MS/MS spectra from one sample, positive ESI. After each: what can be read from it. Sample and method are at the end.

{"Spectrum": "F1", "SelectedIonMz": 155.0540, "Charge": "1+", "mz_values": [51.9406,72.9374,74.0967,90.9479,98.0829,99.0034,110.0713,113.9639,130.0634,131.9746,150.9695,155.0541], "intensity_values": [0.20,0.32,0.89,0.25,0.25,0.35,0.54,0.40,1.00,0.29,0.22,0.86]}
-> No confident match or formula. Observed at 1.0 min.

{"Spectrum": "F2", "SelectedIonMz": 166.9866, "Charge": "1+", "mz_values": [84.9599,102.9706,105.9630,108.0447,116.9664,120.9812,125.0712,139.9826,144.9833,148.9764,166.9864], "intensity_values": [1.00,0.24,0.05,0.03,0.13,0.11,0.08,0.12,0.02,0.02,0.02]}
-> Likely inorganic or metal-containing ion. Observed at 1.0 min.

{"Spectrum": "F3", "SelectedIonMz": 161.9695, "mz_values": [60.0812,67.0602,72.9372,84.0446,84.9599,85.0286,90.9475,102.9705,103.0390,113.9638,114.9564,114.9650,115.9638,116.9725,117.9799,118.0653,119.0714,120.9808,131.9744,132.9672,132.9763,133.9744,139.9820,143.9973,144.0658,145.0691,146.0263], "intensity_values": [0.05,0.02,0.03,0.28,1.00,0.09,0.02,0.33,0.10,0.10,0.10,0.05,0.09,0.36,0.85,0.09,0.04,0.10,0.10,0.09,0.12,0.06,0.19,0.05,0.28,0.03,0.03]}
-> Likely inorganic or metal-containing ion. Observed at 1.0 min.

{"Spectrum": "F4", "SelectedIonMz": 249.1081, "Charge": "1+", "mz_values": [56.0499,58.0655,74.0602,84.0443,102.0552,118.0863,130.0499,148.0606,170.0452,192.9107,210.9207,231.0975,249.1072], "intensity_values": [0.08,0.06,1.00,0.13,0.07,0.03,0.16,0.60,0.06,0.03,0.02,0.03,0.03], "annotation": ["C3H6N+","C3H8N+","C3H8NO+","C4H6NO+","C4H8NO2+","","C5H8NO3+","C5H10NO4+","C7H8NO4+ (C2H9NO2 lost)","","","","C9H17N2O6+ precursor"]}
-> Likely Thr-Glu, CC(O)C(N)C(=O)NC(CCC(=O)O)C(=O)O or a close isomer (C9H16N2O6, [M+H]+). Class: Carboxylic acids and derivatives. Observed at 1.0 min.
Candidates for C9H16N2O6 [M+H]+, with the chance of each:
  Thr-Glu, CC(O)C(N)C(=O)NC(CCC(=O)O)C(=O)O 0.71
  other 0.29

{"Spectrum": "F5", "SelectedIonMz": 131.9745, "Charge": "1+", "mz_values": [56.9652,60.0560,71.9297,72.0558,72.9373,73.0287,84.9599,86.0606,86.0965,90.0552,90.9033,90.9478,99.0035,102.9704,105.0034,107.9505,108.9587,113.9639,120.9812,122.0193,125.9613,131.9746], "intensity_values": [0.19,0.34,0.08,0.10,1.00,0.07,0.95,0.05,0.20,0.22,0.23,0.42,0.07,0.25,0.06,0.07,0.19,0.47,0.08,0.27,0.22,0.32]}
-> Likely inorganic or metal-containing ion. Observed at 1.0 min.

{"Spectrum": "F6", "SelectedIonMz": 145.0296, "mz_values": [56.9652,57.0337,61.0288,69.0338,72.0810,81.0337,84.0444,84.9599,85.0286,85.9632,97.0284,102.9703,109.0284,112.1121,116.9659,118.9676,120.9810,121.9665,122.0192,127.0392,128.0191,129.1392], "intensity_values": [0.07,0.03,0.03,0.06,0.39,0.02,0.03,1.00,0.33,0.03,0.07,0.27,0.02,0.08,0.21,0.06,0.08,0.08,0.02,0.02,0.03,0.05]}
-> Likely inorganic or metal-containing ion. Observed at 1.0 min.

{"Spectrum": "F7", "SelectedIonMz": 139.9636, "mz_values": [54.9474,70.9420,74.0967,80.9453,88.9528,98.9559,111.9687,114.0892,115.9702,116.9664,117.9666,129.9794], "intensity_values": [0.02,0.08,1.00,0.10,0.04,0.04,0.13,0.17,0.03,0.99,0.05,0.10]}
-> Likely inorganic or metal-containing ion. Observed at 1.1 min.

{"Spectrum": "F8", "SelectedIonMz": 276.1193, "Charge": "1+", "mz_values": [62.0134,83.0605,84.0447,101.0713,124.8334,129.0663,130.0503,148.0609,167.0820,195.0758,212.1040,213.0885,223.0724,240.0970,241.0827,258.1088,259.0921], "intensity_values": [0.02,0.40,1.00,0.12,0.03,0.06,0.43,0.31,0.11,0.11,0.04,0.05,0.05,0.03,0.32,0.99,0.12], "annotation": ["","C4H7N2+","C4H6NO+","C4H9N2O+","","C5H9N2O2+","C5H8NO3+","C5H10NO4+","C8H11N2O2+","","","","C10H11N2O4+ (2 H2O + NH3 lost)","","C10H13N2O5+ (H2O + NH3 lost)","C10H16N3O5+ (H2O lost)","C10H15N2O6+ (NH3 lost)"]}
-> Tentatively Gln-Glu, NC(=O)CCC(N)C(=O)NC(CCC(=O)O)C(=O)O or a related isomer (C10H17N3O6, [M+H]+). Class: Carboxylic acids and derivatives. Observed at 1.1 min.
Candidates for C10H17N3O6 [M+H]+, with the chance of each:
  Gln-Glu, NC(=O)CCC(N)C(=O)NC(CCC(=O)O)C(=O)O 0.54
  other 0.46

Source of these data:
Run details: run type: pooled QC; method: positive mode, data-dependent MS2, Q Exactive
Dataset: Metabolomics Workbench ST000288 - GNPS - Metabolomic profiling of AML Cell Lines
Tags: Metabolomics Workbench, ST000288, In vitro study
MassIVE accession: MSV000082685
